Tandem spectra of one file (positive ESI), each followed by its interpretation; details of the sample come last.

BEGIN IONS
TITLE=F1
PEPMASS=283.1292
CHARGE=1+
56.0503 5 C3H6N+
70.0659 24 C4H8N+
72.0816 4 C4H10N+
74.0608 63 C3H8NO+
81.0343 13 C5H5O+
84.0815 5 C5H10N+
112.0874 5
117.0551 9 C5H9O3+
136.0622 22
136.0761 10 C8H10NO+
137.0598 9 C8H9O2+
137.0655 11
151.1234 7 C9H15N2+
154.0866 5 C8H12NO2+
165.0551 14 C9H9O3+
181.0971 6 C9H13N2O2+
182.0817 39 C9H12NO3+
205.0978 47 C11H13N2O2+ (C2H6O3 lost)
209.0925 6 C10H13N2O3+ (C3H6O2 lost)
219.1134 7 C12H15N2O2+ (CH2O2 + H2O lost)
223.1084 4 C11H15N2O3+ (C2H4O2 lost)
235.1082 9 C12H15N2O3+ (CH4O2 lost)
237.0881 5 C11H13N2O4+ (C2H6O lost)
237.1236 12 C12H17N2O3+ (CH2O2 lost)
247.1086 12 C13H15N2O3+ (2 H2O lost)
265.1189 36 C13H17N2O4+ (H2O lost)
266.1034 8 C13H16NO5+ (NH3 lost)
283.1306 100 C13H19N2O5+ (precursor)
END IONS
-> [M+H]+ of C13H18N2O5; a weak lead is Thr-Tyr, CC(O)C(N)C(=O)NC(Cc1ccc(O)cc1)C(=O)O or something close to it. Class: Carboxylic acids and derivatives. Estimated probability 0.52. RT = 5.4 min.
Possible structures for C13H18N2O5 [M+H]+ (probability): Thr-Tyr, CC(O)C(N)C(=O)NC(Cc1ccc(O)cc1)C(=O)O: 0.37; other: 0.63

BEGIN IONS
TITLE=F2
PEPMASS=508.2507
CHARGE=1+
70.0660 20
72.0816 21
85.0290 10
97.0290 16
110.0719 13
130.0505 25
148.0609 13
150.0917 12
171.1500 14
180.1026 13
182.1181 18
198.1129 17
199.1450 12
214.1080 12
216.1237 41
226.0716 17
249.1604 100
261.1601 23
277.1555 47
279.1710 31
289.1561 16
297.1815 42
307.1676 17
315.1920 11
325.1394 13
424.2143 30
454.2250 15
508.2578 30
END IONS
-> Fragments with one fitting formula: 171.1500 C9H19N2O+, 150.0917 C9H12NO+, 148.0609 C5H10NO4+, 130.0505 C5H8NO3+, 110.0719 C5H8N3+, 97.0290 C5H5O2+, 85.0290 C4H5O2+, 72.0816 C4H10N+. No formula scored well. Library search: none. RT = 5.4 min

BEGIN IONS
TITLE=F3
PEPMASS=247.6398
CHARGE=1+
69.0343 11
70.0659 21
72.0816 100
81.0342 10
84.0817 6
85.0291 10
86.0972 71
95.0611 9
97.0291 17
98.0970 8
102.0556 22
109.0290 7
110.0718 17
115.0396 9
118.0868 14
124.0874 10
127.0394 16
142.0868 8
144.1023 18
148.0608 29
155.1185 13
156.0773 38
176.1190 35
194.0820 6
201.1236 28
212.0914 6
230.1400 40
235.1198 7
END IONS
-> No formula scored well. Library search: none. RT = 5.4 min

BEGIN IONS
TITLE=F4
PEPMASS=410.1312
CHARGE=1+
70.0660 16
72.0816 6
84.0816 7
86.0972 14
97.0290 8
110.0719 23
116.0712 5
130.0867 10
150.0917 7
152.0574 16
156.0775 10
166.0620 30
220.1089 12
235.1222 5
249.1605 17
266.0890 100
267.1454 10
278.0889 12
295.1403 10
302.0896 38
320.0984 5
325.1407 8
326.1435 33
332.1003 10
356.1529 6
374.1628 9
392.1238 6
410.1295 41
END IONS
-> Fragments with one fitting formula: 156.0775 C6H10N3O2+, 150.0917 C9H12NO+, 130.0867 C6H12NO2+, 116.0712 C5H10NO2+, 110.0719 C5H8N3+, 97.0290 C5H5O2+, 86.0972 C5H12N+, 84.0816 C5H10N+, 72.0816 C4H10N+, 70.0660 C4H8N+. Commonly read as 110.0719 (histidine immonium), 70.0660 (proline immonium), though other structures fit. No formula scored well. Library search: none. RT = 5.4 min

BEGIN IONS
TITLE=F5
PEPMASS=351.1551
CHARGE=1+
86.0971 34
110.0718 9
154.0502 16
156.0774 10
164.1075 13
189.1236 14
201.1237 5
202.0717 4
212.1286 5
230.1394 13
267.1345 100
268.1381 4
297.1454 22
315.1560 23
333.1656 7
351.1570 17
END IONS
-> Formula candidates: C17H23N2O6+, score 0.50. If right, neutral C17H22N2O6, [M+H]+. Assuming C17H23N2O6+: assigned ions: 297.1454 C14H21N2O5+, 267.1345 C13H19N2O4+, 230.1394 C11H20NO4+, 212.1286 C11H18NO3+, 202.0717 C8H12NO5+, 201.1237 C9H17N2O3+, 189.1236 C8H17N2O3+, 164.1075 C10H14NO+, 154.0502 C7H8NO3+, 86.0971 C5H12N+. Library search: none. RT = 5.4 min

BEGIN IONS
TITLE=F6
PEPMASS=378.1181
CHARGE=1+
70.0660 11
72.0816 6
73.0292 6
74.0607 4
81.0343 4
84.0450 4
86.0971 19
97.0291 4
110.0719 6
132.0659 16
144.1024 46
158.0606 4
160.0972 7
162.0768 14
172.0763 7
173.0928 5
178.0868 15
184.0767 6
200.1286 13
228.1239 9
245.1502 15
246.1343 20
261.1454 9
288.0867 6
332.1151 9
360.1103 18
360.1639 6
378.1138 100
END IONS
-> Neutral losses: H2O to 360.1103, CH2O2 to 332.1151. Fragments with one fitting formula: 173.0928 C7H13N2O3+, 162.0768 C6H12NO4+, 160.0972 C7H14NO3+, 144.1024 C7H14NO2+, 132.0659 C5H10NO3+, 110.0719 C5H8N3+, 97.0291 C5H5O2+, 86.0971 C5H12N+, 84.0450 C4H6NO+, 81.0343 C5H5O+, 74.0607 C3H8NO+, 73.0292 C3H5O2+, 72.0816 C4H10N+, 70.0660 C4H8N+. Commonly read as 86.0971 (leucine or isoleucine immonium), 70.0660 (proline immonium), though other structures fit. No formula scored well. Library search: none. RT = 5.4 min

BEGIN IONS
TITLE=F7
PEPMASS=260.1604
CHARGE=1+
69.0343 11 C4H5O+
70.0659 37 C4H8N+
71.0500 12 C4H7O+
72.0816 41 C4H10N+
81.0343 18 C5H5O+
84.0452 12 C4H6NO+
84.0815 30 C5H10N+
85.0292 10 C4H5O2+
86.0608 10 C4H8NO+
86.0972 61 C5H12N+
96.0451 10 C5H6NO+
97.0293 14 C5H5O2+
102.0556 11 C4H8NO2+
110.0711 11 C5H8N3+
115.0871 100 C5H11N2O+
116.0712 16 C5H10NO2+
118.0868 37 C5H12NO2+
128.0712 12 C6H10NO2+
143.0820 54 C6H11N2O2+
158.1178 12 C8H16NO2+
162.0551 16
189.1239 34 C8H17N2O3+ (C3H5NO lost)
214.0855 32
214.1071 14
214.1453 16
215.1396 15 C10H19N2O3+ (CH3NO lost)
242.1055 17
242.1409 12
END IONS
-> Tentative composition C11H22N3O4+. Estimated probability 0.75. RT = 5.4 min.
Possible structures for C11H21N3O4 [M+H]+ (probability): Ala-Ala-Val, CC(N)C(=O)NC(C)C(=O)NC(C(=O)O)C(C)C: 0.18; CCCC(NC(=O)C(C)NC(=O)CNC)C(=O)O: 0.15; other: 0.67

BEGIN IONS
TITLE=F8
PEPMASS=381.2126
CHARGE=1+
70.0659 100 C4H8N+
72.0816 19 C4H10N+
81.0341 13 C5H5O+
84.0815 21 C5H10N+
86.0972 38 C5H12N+
97.0291 20 C5H5O2+
110.0719 36 C5H8N3+
116.0714 16 C5H10NO2+
126.0555 17 C6H8NO2+
141.1027 50 C7H13N2O+
156.0773 70 C6H10N3O2+
162.1034 18 C9H12N3+
169.0978 41 C8H13N2O2+
187.1082 15 C8H15N2O3+
195.1131 16 C10H15N2O2+
207.1133 25 C11H15N2O2+
213.1239 50 C10H17N2O3+
237.0879 23 C11H13N2O4+
259.1369 17
284.1616 26 C13H22N3O4+ (C5H7NO lost)
297.1456 48 C14H21N2O5+ (C4H8N2 lost)
310.1782 21 C15H24N3O4+ (C3H5NO lost)
320.1082 17
335.1224 14
345.1074 20
345.1710 16 C18H23N3O4+•
346.1512 14
363.1199 58
END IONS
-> Tentative composition C18H29N4O5+. Estimated probability 0.56. RT = 5.4 min

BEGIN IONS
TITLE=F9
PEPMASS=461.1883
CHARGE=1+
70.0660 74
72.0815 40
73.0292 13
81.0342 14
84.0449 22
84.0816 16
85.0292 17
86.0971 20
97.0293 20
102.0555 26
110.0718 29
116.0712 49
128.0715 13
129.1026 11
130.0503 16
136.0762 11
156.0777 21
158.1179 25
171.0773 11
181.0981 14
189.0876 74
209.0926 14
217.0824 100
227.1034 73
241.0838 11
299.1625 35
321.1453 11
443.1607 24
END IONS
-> Fragments with one fitting formula: 171.0773 C7H11N2O3+, 158.1179 C8H16NO2+, 156.0777 C6H10N3O2+, 136.0762 C8H10NO+, 130.0503 C5H8NO3+, 129.1026 C6H13N2O+, 128.0715 C6H10NO2+, 116.0712 C5H10NO2+, 110.0718 C5H8N3+, 102.0555 C4H8NO2+, 97.0293 C5H5O2+, 86.0971 C5H12N+, 85.0292 C4H5O2+, 84.0816 C5H10N+, 84.0449 C4H6NO+, 81.0342 C5H5O+, 73.0292 C3H5O2+, 72.0815 C4H10N+. Commonly read as 110.0718 (histidine immonium), 86.0971 (leucine or isoleucine immonium), 84.0816 (lysine or pipecolate immonium), though other structures fit. No formula scored well. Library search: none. RT = 5.4 min

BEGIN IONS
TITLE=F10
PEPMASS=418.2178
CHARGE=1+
70.0660 58 C4H8N+
72.0815 29 C4H10N+
73.0293 21 C3H5O2+
81.0343 14 C5H5O+
84.0816 18 C5H10N+
85.0291 17 C4H5O2+
86.0972 22 C5H12N+
97.0294 18 C5H5O2+
110.0719 78 C5H8N3+
111.0451 16 C6H7O2+
126.0553 18 C6H8NO2+
138.0554 65 C7H8NO2+
144.1024 77 C7H14NO2+
154.0863 20 C8H12NO2+
156.0777 21 C6H10N3O2+
168.0661 24 C8H10NO3+
180.0659 16 C9H10NO3+
225.1604 100 C12H21N2O2+
235.1447 39 C13H19N2O2+
238.1071 23
243.1712 38 C12H23N2O3+
253.1556 23 C13H21N2O3+
256.0818 14 C11H14NO6+
256.1190 42 C12H18NO5+
281.1508 42 C14H21N2O4+
286.1302 24 C13H20NO6+
400.1627 41
418.2185 19 C18H32N3O8+ (precursor)
END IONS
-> Tentative composition C18H32N3O8+. Estimated probability 0.53. RT = 5.4 min

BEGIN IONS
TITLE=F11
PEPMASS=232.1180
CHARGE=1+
58.0370 6
70.0659 5 C4H8N+
74.0608 5 C3H8NO+
88.1128 13 C5H14N+
100.1127 36 C6H14N+
127.0395 5 C6H7O3+
130.1231 6 C7H16NO+
158.0816 11 C7H12NO3+ (C3H6O2 lost)
172.1336 7
176.0923 100 C7H14NO4+ (C3H4O lost)
214.1073 4
214.1442 62
END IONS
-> Tentative composition C10H18NO5+. The call may need more than this one scan. Estimated probability 0.79. RT = 5.4 min

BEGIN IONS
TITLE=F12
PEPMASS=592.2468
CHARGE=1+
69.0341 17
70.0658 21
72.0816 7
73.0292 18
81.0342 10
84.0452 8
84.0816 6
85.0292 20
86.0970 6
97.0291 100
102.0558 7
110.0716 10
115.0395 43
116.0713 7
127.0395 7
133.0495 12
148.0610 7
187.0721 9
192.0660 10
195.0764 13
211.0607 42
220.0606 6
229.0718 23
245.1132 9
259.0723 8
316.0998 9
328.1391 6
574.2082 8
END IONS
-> Fragments with one fitting formula: 148.0610 C5H10NO4+, 127.0395 C6H7O3+, 116.0713 C5H10NO2+, 115.0395 C5H7O3+, 110.0716 C5H8N3+, 102.0558 C4H8NO2+, 97.0291 C5H5O2+, 86.0970 C5H12N+, 85.0292 C4H5O2+, 84.0816 C5H10N+, 84.0452 C4H6NO+, 81.0342 C5H5O+, 73.0292 C3H5O2+, 72.0816 C4H10N+, 70.0658 C4H8N+, 69.0341 C4H5O+. Commonly read as 70.0658 (proline immonium), though other structures fit. Formula candidates: C23H38N5O13+, score 0.09. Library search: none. RT = 5.4 min

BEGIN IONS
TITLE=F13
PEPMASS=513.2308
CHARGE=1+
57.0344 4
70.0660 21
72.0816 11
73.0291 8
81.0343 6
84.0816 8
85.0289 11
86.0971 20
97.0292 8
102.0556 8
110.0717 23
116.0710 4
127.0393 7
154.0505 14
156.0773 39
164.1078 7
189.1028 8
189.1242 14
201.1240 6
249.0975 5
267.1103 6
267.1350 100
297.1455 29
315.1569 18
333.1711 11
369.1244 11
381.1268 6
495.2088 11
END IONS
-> Fragments with one fitting formula: 164.1078 C10H14NO+, 156.0773 C6H10N3O2+, 154.0505 C7H8NO3+, 127.0393 C6H7O3+, 110.0717 C5H8N3+, 102.0556 C4H8NO2+, 97.0292 C5H5O2+, 86.0971 C5H12N+, 85.0289 C4H5O2+, 84.0816 C5H10N+, 81.0343 C5H5O+, 73.0291 C3H5O2+, 72.0816 C4H10N+. Commonly read as 110.0717 (histidine immonium), 86.0971 (leucine or isoleucine immonium), though other structures fit. No formula scored well. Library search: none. RT = 5.4 min

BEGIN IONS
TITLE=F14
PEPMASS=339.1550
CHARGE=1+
70.0659 12 C4H8N+
72.0816 4 C4H10N+
81.0343 5 C5H5O+
84.0454 2 C4H6NO+
84.0816 10 C5H10N+
86.0972 4 C5H12N+
95.0499 3 C6H7O+
96.0450 3 C5H6NO+
97.0291 3 C5H5O2+
110.0718 6
111.0448 3 C6H7O2+
116.0710 5 C5H10NO2+
156.0776 3
164.1075 24 C10H14NO+
177.1031 3 C10H13N2O+
197.1287 9 C10H17N2O2+
208.0730 9
226.0709 3
249.1243 3 C13H17N2O3+ (C3H6O3 lost)
263.1384 3
279.0993 7 C13H15N2O5+ (C3H8O lost)
293.1107 3
293.1531 2
309.1082 4
321.1091 11
321.1476 15
322.1308 5 C16H20NO6+ (NH3 lost)
339.1565 100 C16H23N2O6+ (precursor)
END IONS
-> Tentative composition C16H23N2O6+. A better scan would help confirm this. Estimated probability 0.74. RT = 5.4 min

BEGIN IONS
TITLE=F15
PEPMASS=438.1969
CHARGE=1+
70.0659 35 C4H8N+
72.0816 16 C4H10N+
81.0342 16 C5H5O+
85.0292 21 C4H5O2+
86.0972 31 C5H12N+
88.0401 46 C3H6NO2+
97.0291 26 C5H5O2+
110.0717 28
126.0554 15 C6H8NO2+
127.0396 21 C6H7O3+
132.1027 26 C6H14NO2+
138.0554 24 C7H8NO2+
144.1023 82 C7H14NO2+
166.0533 25
192.0866 15 C7H14NO5+
212.1294 14 C11H18NO3+
230.1393 36 C11H20NO4+
240.1235 30 C12H18NO4+
258.1342 70 C12H20NO5+
267.1021 19
276.0911 16
276.1452 100 C12H22NO6+
288.0872 36
356.1703 17
374.1830 30 C17H28NO8+ (CH2O2 + H2O lost)
402.1801 44
420.1340 19
420.1905 72
END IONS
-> Tentative composition C18H32NO11+. Estimated probability 0.88. RT = 5.4 min

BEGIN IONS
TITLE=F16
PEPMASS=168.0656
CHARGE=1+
69.0343 1 C4H5O+ (C4H5NO2 lost)
73.0656 3
101.0604 1 C5H9O2+ (C3HNO lost)
122.0605 2 C7H8NO+ (CH2O2 lost)
126.0555 1 C6H8NO2+ (C2H2O lost)
140.0353 2 C6H6NO3+ (C2H4 lost)
140.0710 23 C7H10NO2+ (CO lost)
150.0554 11 C8H8NO2+ (H2O lost)
150.0917 27
168.0659 100 C8H10NO3+ (precursor)
END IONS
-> Ion formula C8H10NO3+; adduct and structure open. Estimated probability 1.00. RT = 5.4 min

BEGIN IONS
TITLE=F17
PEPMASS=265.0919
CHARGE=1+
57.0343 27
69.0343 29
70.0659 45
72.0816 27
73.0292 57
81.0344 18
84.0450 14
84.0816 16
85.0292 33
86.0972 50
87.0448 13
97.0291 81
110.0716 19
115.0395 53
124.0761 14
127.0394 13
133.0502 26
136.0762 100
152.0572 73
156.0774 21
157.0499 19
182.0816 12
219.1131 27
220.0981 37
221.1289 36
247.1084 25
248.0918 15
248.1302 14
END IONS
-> Neutral losses: C5H8O4 to 133.0502, C6H12O6 to 85.0292. Fragments with one fitting formula: 156.0774 C6H10N3O2+, 136.0762 C8H10NO+, 133.0502 C5H9O4+, 127.0394 C6H7O3+, 124.0761 C7H10NO+, 115.0395 C5H7O3+, 110.0716 C5H8N3+, 97.0291 C5H5O2+, 87.0448 C4H7O2+, 86.0972 C5H12N+, 85.0292 C4H5O2+, 84.0816 C5H10N+, 84.0450 C4H6NO+, 81.0344 C5H5O+, 73.0292 C3H5O2+, 72.0816 C4H10N+, 70.0659 C4H8N+, 69.0343 C4H5O+. Commonly read as 136.0762 (tyrosine immonium), 110.0716 (histidine immonium), 86.0972 (leucine or isoleucine immonium), though other structures fit. No formula scored well. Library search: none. RT = 5.4 min

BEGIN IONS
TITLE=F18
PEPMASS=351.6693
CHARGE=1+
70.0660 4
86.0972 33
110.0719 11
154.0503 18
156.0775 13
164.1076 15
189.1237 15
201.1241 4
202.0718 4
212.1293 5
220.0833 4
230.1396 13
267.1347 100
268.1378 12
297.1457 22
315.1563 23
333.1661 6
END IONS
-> Fragments with one fitting formula: 110.0719 C5H8N3+, 86.0972 C5H12N+. Commonly read as 86.0972 (leucine or isoleucine immonium), though other structures fit. No formula scored well. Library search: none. RT = 5.4 min

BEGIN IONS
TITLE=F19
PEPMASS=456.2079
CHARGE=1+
70.0660 40 C4H8N+
72.0815 15 C4H10N+
84.0453 13 C4H6NO+
84.0816 16 C5H10N+
85.0292 15 C4H5O2+
86.0972 16 C5H12N+
97.0293 14 C5H5O2+
110.0721 28
116.0709 11 C5H10NO2+
127.0396 12 C6H7O3+
129.1025 14
132.1031 11 C6H14NO2+
144.1028 12 C7H14NO2+
154.0871 10 C8H12NO2+
156.0774 24
194.0820 55 C10H12NO3+
199.1091 9
230.1395 25 C11H20NO4+
248.1506 10 C11H22NO5+
258.1347 45 C12H20NO5+
275.1380 13
276.1454 100 C12H22NO6+
294.0910 9
324.0915 19
372.1950 14
438.1368 12
438.2018 25
456.2104 74 C18H34NO12+ (precursor)
END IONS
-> C18H34NO12+; most likely C18H33NO12 as [M+H]+. No structure assigned. A better scan would help confirm this. Estimated probability 0.80. RT = 5.4 min

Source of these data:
Source given for the study: cereal vinegar sediment (food)
Mass spectrometer: Q Exactive HF-X
Preparation in this study: 100 mg sediment extracted with 80% methanol containing 2-chlorophenylalanine, bead grinding, ultrasonication, centrifugation, 0.22 um filtration. Vanquish UHPLC, HSS T3 column, Q Exactive HF-X, positive mode, DDA HCD.
Extract: 80% methanol
Material: cereal vinegar sediment
Method: positive mode, HSS T3, Q Exactive HF-X
Dataset: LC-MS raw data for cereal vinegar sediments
